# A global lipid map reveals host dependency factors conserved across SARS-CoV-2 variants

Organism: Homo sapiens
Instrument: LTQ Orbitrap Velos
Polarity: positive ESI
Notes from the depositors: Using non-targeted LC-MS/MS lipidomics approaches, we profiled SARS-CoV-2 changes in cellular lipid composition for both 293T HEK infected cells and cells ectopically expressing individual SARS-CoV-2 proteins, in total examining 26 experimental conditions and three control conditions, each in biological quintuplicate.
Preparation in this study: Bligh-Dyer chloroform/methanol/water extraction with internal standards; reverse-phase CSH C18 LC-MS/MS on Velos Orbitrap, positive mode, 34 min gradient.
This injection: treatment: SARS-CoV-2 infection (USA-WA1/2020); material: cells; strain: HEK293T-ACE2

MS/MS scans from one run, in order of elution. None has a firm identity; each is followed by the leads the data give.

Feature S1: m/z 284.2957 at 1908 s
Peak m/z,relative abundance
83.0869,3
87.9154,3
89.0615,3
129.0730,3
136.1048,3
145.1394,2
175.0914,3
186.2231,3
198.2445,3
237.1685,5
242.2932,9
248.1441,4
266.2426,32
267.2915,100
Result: Ion formula probably C18H38NO+.

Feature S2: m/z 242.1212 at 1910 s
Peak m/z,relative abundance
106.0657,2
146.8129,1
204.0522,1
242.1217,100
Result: C12H20NO2S+; most likely C12H19NO2S as [M+H]+. No structure assigned. This scan alone may not settle the call. Confidence 0.76.
Assigned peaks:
  106.0657 C7H8N+
  242.1217 precursor

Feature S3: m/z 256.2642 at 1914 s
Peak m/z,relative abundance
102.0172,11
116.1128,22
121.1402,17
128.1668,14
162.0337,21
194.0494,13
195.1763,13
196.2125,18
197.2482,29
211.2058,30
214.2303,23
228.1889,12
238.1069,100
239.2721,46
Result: Ion formula probably C16H34NO+. This scan alone may not settle the call. Much of the strong signal is not assigned to this ion.

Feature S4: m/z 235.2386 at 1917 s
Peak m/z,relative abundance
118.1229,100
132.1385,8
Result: Ion formula C12H31N2O2+; adduct and structure open. This scan alone may not settle the call. Confidence 0.95.
Assigned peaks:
  118.1229 C6H16NO+
  132.1385 C7H18NO+

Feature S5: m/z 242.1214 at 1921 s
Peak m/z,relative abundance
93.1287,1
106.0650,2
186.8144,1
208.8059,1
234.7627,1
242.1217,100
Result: Ion formula probably C12H20NO2S+.

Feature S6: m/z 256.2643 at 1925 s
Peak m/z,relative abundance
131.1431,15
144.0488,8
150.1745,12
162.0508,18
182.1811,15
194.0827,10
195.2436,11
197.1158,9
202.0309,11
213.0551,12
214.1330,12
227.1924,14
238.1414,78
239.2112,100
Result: Ion formula probably C16H34NO+. This scan alone may not settle the call. Much of the strong signal is not assigned to this ion.

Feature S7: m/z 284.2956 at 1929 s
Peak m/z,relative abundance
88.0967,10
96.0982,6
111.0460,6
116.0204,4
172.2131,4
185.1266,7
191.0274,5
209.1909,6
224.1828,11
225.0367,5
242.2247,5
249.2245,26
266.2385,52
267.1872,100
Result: Ion formula probably C18H38NO+. Much of the strong signal is not assigned to this ion.

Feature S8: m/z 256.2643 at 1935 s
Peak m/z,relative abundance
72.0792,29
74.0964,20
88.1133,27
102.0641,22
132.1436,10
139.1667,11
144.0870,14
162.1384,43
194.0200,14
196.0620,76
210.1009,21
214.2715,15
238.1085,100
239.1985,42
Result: Low-mass fragments fit 74.0964 C4H12N+.

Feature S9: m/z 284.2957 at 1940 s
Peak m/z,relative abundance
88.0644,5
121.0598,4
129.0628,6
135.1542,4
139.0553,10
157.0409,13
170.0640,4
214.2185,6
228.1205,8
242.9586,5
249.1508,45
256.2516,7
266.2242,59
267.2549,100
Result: Ion formula probably C18H38NO+. Much of the strong signal is not assigned to this ion.

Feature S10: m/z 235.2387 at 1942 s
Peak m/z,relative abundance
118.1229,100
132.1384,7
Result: Ion formula probably C12H31N2O2+. Confidence 0.71.
Assigned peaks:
  118.1229 C6H16NO+
  132.1384 C7H18NO+

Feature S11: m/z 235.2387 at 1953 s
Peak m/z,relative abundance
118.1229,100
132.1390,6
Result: Ion formula probably C12H31N2O2+. Confidence 0.59.
Assigned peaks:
  118.1229 C6H16NO+
  132.1390 C7H18NO+

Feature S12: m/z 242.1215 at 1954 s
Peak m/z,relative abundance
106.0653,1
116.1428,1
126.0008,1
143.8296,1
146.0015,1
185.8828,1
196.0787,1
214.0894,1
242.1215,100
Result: C12H20NO2S+; most likely C12H19NO2S as [M+H]+. No structure assigned. Confidence 0.85.
Assigned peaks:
  106.0653 C7H8N+
  126.0008 C5H4NOS+
  196.0787 C10H14NOS+ (C2H6O lost)
  214.0894 C10H16NO2S+ (C2H4 lost)
  242.1215 precursor

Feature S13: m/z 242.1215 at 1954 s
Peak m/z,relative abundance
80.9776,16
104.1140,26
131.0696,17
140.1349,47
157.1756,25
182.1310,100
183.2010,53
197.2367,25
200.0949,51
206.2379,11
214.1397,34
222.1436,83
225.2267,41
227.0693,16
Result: Ion formula probably C12H20NO2S+. This scan alone may not settle the call. Much of the strong signal is not assigned to this ion.

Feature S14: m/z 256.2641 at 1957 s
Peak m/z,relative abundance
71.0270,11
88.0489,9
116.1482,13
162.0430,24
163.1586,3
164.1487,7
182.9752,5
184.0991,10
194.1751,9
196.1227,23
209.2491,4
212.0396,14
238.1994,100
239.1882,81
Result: Ion formula probably C16H34NO+. Much of the strong signal is not assigned to this ion.

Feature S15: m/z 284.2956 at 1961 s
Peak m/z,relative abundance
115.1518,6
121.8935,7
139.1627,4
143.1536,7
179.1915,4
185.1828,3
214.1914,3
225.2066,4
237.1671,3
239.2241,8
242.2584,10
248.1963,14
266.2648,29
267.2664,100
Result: Ion formula probably C18H38NO+.
